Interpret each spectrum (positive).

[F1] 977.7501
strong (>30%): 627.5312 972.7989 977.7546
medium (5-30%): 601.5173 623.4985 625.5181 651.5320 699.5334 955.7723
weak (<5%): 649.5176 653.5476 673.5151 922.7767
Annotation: Ion formula probably C63H102NaO6+. It comes off at 10.2 min.

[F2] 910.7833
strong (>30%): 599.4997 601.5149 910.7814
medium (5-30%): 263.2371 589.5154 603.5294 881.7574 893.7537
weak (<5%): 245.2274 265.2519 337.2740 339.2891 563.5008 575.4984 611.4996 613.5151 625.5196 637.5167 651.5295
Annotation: Composition C58H104NO6+; not identified further. It comes off at 10.2 min.

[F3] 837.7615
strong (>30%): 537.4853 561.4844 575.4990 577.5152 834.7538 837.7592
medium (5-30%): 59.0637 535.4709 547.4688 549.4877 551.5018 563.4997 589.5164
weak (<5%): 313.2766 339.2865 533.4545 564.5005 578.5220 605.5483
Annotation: Composition C51H101N2O6+; not identified further. This ion alone may not settle the call. (p = 0.93). It comes off at 10.3 min.
Fragment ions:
- m/z 837.7592 C51H101N2O6+ precursor
- m/z 589.5164 C33H69N2O6+
- m/z 575.4990 C32H67N2O6+
- m/z 561.4844 C31H65N2O6+
- m/z 551.5018 C35H67O4+
- m/z 547.4688 C30H63N2O6+
- m/z 537.4853 C34H65O4+

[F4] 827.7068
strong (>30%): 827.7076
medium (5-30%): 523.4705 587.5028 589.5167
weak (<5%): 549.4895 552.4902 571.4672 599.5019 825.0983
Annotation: Likely formula C51H96O6 ([M+Na]+, ion C51H96NaO6+). Class: Glycerolipids. (p = 0.85). It comes off at 10.3 min.
Fragment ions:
- m/z 827.7076 C51H96NaO6+ precursor
- m/z 571.4672 C35H64NaO4+

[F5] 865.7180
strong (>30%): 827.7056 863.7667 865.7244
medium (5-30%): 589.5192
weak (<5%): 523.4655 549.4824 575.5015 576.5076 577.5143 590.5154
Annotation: Composition C54H98NaO6+; not identified further. This ion alone may not settle the call. It comes off at 10.3 min.

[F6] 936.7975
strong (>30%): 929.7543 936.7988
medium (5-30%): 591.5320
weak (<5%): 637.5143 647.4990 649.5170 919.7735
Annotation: Composition C60H106NO6+; not identified further. A better scan would help confirm this. Much of the strong signal is not assigned to this ion. It comes off at 10.3 min.

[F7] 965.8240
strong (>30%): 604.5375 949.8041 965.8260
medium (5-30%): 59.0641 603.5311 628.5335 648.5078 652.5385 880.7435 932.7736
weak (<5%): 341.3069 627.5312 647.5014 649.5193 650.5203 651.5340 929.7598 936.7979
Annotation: Ion formula probably C61H109N2O6+. This ion alone may not settle the call. (p = 0.84). It comes off at 10.3 min.
Fragment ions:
- m/z 965.8260 C61H109N2O6+ precursor
- m/z 949.8041 C60H105N2O6+ (CH4 lost)
- m/z 880.7435 C56H98NO6+ (C5H11N lost)
- m/z 647.5014 C38H67N2O6+
- m/z 628.5335 C40H70NO4+

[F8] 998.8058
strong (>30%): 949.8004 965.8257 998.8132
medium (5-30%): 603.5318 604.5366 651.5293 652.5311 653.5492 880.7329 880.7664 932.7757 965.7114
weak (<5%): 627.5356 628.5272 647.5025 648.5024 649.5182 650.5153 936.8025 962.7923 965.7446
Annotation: Ion formula probably C65H108NO6+. A better scan would help confirm this. It comes off at 10.3 min.

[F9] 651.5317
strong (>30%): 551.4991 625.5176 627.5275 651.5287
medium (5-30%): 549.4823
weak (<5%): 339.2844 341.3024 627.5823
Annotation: Likely inorganic or metal-containing ion. (p = 0.80). It comes off at 10.3 min.

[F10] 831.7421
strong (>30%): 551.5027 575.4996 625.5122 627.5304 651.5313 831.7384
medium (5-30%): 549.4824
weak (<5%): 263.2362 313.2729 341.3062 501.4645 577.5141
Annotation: Likely formula C53H98O6 ([M+H]+, ion C53H99O6+). It comes off at 10.3 min.

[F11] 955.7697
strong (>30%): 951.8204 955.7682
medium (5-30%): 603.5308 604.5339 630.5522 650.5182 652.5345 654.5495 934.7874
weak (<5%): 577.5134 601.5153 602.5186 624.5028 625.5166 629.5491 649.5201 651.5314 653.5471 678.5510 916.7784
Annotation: Ion formula probably C61H104NaO6+. A better scan would help confirm this. It comes off at 10.4 min.

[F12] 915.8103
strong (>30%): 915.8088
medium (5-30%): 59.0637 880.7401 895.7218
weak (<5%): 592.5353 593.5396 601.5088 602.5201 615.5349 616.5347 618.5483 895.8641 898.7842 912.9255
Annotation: Ion formula probably C58H108NO6+. The selected precursor is its M+1 isotope peak. It comes off at 10.4 min.

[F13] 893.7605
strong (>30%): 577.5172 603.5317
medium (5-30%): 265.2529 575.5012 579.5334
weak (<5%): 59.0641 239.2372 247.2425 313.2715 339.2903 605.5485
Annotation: Ion formula probably C56H102NaO6+. (p = 0.54). It comes off at 10.5 min.
Fragment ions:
- m/z 265.2529 C18H33O+

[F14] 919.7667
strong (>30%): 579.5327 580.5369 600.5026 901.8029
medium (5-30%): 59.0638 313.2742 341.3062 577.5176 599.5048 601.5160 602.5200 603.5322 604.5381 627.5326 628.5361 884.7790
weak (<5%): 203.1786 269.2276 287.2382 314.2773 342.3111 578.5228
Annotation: Ion formula probably C60H103O6+. A better scan would help confirm this. It comes off at 10.5 min.

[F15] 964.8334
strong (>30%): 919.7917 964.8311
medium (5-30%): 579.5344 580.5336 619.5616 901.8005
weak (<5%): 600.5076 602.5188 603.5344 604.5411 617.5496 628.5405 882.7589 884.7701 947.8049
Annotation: Ion formula probably C62H110NO6+. It comes off at 10.5 min.

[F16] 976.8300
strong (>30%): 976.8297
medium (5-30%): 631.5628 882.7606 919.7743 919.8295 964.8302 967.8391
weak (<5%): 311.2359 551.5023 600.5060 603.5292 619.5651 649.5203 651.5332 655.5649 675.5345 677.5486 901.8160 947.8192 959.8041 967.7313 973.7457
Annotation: Composition C63H110NO6+; not identified further. Class: Glycerolipids. (p = 0.94). It comes off at 10.5 min.
Fragment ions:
- m/z 976.8297 C63H110NO6+ precursor
- m/z 959.8041 C63H107O6+ (NH3 lost)
- m/z 919.8295 C61H109NO4+•
- m/z 919.7743 C60H103O6+ (C3H7N lost)
- m/z 882.7606 C56H100NO6+ (C7H10 lost)
- m/z 677.5486 C45H73O4+
- m/z 675.5345 C45H71O4+
- m/z 655.5649 C43H75O4+
- m/z 651.5332 C43H71O4+
- m/z 649.5203 C43H69O4+
- m/z 631.5628 C41H75O4+
- m/z 619.5651 C40H75O4+
- m/z 551.5023 C35H67O4+
- m/z 311.2359 C22H31O+

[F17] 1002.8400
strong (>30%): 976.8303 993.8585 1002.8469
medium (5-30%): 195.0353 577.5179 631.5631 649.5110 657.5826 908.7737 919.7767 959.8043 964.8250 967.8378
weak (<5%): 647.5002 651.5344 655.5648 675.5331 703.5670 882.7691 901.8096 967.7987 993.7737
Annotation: Ion formula probably C65H112NO6+. (p = 0.60). It comes off at 10.5 min.
Fragment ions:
- m/z 1002.8469 C65H112NO6+ precursor
- m/z 976.8303 C63H110NO6+ (C2H2 lost)
- m/z 967.8378 C65H109NO4+•
- m/z 959.8043 C63H107O6+ (C2H5N lost)
- m/z 919.7767 C60H103O6+ (C5H9N lost)
- m/z 908.7737 C58H102NO6+ (C7H10 lost)
- m/z 703.5670 C47H75O4+
- m/z 657.5826 C43H77O4+
- m/z 655.5648 C43H75O4+
- m/z 647.5002 C43H67O4+
- m/z 631.5631 C41H75O4+
- m/z 577.5179 C37H69O4+

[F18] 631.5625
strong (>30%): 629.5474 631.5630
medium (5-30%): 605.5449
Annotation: Likely inorganic or metal-containing ion. (p = 0.80). It comes off at 10.6 min.

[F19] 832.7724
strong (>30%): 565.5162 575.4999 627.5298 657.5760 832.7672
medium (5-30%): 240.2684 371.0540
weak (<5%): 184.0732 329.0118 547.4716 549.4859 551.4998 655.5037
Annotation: Ion formula probably C53H102NO5+. It comes off at 10.7 min.

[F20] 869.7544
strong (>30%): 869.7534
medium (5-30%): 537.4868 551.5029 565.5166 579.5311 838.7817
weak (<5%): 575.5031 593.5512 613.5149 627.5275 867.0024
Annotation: Ion formula probably C56H101O6+. It comes off at 10.7 min.
Fragment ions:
- m/z 869.7534 C56H101O6+ precursor
- m/z 579.5311 C37H71O4+
- m/z 575.5031 C37H67O4+
- m/z 565.5166 C36H69O4+
- m/z 551.5029 C35H67O4+
- m/z 537.4868 C34H65O4+

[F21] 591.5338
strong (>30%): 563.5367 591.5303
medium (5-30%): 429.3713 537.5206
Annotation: Ion formula probably C38H71O4+. A better scan would help confirm this. (p = 0.60). It comes off at 10.7 min.
Fragment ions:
- m/z 591.5303 C38H71O4+ precursor
- m/z 563.5367 C37H71O3+ (CO lost)
- m/z 537.5206 C35H69O3+ (C3H2O lost)

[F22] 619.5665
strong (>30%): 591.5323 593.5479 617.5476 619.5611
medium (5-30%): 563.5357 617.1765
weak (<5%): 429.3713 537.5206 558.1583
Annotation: Likely inorganic or metal-containing ion. (p = 0.80). It comes off at 10.7 min.

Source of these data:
Source: Rattus norvegicus
Preparation in this study: Lipid extraction from supraspinatus muscle.
Time: 60 days after surgery
Setting: left shoulder
Material: supraspinatus muscle
Health: rotator cuff tear
Study: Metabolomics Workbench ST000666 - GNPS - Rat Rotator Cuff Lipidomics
Tags: Metabolomics Workbench, ST000666, MS analysis
